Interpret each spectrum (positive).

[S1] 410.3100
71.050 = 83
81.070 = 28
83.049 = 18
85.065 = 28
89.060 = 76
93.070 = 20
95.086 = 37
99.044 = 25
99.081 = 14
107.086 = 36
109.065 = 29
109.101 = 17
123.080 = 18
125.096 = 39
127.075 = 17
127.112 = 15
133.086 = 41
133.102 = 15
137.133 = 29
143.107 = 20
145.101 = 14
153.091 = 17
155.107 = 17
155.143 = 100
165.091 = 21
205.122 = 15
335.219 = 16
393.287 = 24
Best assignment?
Tentative formulas, best first: C20H44NO7+ 0.61. The first would be C20H40O7 as [M+NH4]+. If C20H44NO7+: fragment formulas: 393.287 C20H41O7+, 205.122 C13H17O2+, 165.091 C10H13O2+, 155.143 C10H19O+, 155.107 C9H15O2+, 153.091 C9H13O2+, 145.101 C11H13+, 143.107 C8H15O2+, 137.133 C10H17+, 133.102 C10H13+, 133.086 C6H13O3+, 127.112 C8H15O+, 127.075 C7H11O2+, 123.080 C8H11O+, 109.101 C8H13+, 109.065 C7H9O+, 107.086 C8H11+, 99.081 C6H11O+, 99.044 C5H7O2+, 95.086 C7H11+, 93.070 C7H9+, 89.060 C4H9O2+, 85.065 C5H9O+, 83.049 C5H7O+, 81.070 C6H9+, 71.050 C4H7O+. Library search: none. Retention time: 3.9 min.

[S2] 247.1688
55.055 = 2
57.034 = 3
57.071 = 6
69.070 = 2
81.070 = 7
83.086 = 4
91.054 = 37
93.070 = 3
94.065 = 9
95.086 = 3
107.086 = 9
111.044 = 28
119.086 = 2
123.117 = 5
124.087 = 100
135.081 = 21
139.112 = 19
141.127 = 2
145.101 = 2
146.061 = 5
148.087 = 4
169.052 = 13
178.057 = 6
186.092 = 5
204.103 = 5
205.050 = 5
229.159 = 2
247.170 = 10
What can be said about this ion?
Best ion formula, uncertain: C16H23O2+. A better scan would help confirm this. Retention time: 4.8 min.

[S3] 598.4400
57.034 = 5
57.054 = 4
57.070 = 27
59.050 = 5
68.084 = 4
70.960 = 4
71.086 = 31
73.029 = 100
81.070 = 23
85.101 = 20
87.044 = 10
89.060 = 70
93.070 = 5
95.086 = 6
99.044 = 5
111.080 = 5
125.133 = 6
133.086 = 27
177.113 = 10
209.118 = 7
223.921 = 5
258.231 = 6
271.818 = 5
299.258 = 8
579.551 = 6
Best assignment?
Fragments with one fitting formula: 125.133 C9H17+, 95.086 C7H11+, 93.070 C7H9+, 89.060 C4H9O2+, 87.044 C4H7O2+, 85.101 C6H13+, 81.070 C6H9+, 73.029 C3H5O2+, 71.086 C5H11+, 59.050 C3H7O+, 57.070 C4H9+, 57.034 C3H5O+. Commonly read as 89.060 (polyethylene glycol unit), though other structures fit. No formula scored well. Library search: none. Retention time: 7.0 min.

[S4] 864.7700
55.055 = 10 <C4H7+>
57.071 = 42 <C4H9+>
67.055 = 46 <C5H7+>
69.070 = 35 <C5H9+>
71.086 = 49 <C5H11+>
81.070 = 100 <C6H9+>
83.086 = 47 <C6H11+>
85.101 = 34 <C6H13+>
93.070 = 8 <C7H9+>
95.086 = 77 <C7H11+>
97.101 = 33 <C7H13+>
107.086 = 12 <C8H11+>
109.101 = 49 <C8H13+>
119.085 = 8 <C9H11+>
121.101 = 35
123.117 = 36 <C9H15+>
133.101 = 11 <C10H13+>
135.117 = 29 <C10H15+>
137.133 = 8 <C10H17+>
149.133 = 10 <C11H17+>
150.953 = 7
263.239 = 9 <C18H31O+>
547.474 = 9 <C35H63O4+>
549.489 = 62 <C35H65O4+>
573.490 = 43
575.505 = 69 <C37H67O4+>
610.662 = 8
613.227 = 8
Which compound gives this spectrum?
Best ion formula, uncertain: C53H102NO7+. Retention time: 7.2 min.

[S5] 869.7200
57.034 = 6 <C3H5O+>
57.070 = 8 <C4H9+>
59.050 = 46 <C3H7O+>
67.054 = 11 <C5H7+>
68.890 = 6
69.070 = 7 <C5H9+>
71.086 = 8 <C5H11+>
81.070 = 24 <C6H9+>
83.085 = 7 <C6H11+>
85.101 = 7 <C6H13+>
87.044 = 100 <C4H7O2+>
93.070 = 9 <C7H9+>
95.086 = 32 <C7H11+>
109.101 = 14 <C8H13+>
111.117 = 6 <C8H15+>
133.101 = 7 <C10H13+>
147.117 = 7 <C11H15+>
295.224 = 9 <C16H32NaO3+>
378.454 = 7
537.139 = 8
646.336 = 8
869.725 = 11 <precursor>
Identity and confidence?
Best ion formula, uncertain: C53H98NaO7+. A better scan would help confirm this. Retention time: 7.6 min.

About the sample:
Organism: Homo sapiens
Instrument: Q Exactive
Sample: method: C18 positive ESI, Q Exactive; material: nasal cavity; extract: ethanol-water (9:1); clinical group: healthy
Project: Amerindians UrbanizationGradient
Accession: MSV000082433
